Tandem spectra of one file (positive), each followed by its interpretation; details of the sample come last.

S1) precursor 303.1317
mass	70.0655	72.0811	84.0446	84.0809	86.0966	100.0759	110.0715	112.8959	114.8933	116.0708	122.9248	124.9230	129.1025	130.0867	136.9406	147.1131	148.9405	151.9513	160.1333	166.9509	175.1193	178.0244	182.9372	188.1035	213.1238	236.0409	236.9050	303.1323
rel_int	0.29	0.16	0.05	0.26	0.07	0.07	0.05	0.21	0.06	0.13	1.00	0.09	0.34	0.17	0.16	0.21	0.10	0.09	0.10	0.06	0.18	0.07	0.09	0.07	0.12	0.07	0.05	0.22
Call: Best ion formula, uncertain: C11H24KN2O5+. This ion alone may not settle the call. Confidence 0.72. Observed at 0.2 min.

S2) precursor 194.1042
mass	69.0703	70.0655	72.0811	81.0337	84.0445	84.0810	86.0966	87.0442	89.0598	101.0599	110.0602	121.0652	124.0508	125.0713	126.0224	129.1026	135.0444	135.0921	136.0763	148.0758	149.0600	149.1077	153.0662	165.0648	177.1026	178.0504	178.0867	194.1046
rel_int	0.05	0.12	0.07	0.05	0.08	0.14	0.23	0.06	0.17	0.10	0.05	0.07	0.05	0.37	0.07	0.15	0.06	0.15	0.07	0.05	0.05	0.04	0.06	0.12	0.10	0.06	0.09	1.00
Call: Best ion formula, uncertain: C8H12N5O+. The call may need more than this one scan. Observed at 0.4 min.

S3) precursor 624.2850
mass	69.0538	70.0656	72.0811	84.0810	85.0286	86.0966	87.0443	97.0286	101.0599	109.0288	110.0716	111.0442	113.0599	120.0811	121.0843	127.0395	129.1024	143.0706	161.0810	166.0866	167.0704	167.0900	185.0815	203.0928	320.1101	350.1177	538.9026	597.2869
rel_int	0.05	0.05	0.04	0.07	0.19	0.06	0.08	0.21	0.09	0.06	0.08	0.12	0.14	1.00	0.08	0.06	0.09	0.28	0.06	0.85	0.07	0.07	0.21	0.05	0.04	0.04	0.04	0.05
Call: Fragments with one fitting formula: 166.0866 C9H12NO2+, 143.0706 C7H11O3+, 120.0811 C8H10N+, 113.0599 C6H9O2+, 111.0442 C6H7O2+, 101.0599 C5H9O2+, 97.0286 C5H5O2+, 85.0286 C4H5O2+. Commonly read as 120.0811 (phenylalanine immonium), though other structures fit. Tentative formulas, best first: C23H42N7O13+ (100% of fragment height). Observed at 0.5 min.

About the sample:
Source: Homo sapiens
Instrument: Q Exactive
Preparation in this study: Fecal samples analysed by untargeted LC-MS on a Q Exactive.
Clinical group: inflammatory bowel disease
Material: feces
Data set: IBD Stool Samples Metabolomics
Keywords: metabolomics, LCMS, Untargeted Metabolomics, Stool
MassIVE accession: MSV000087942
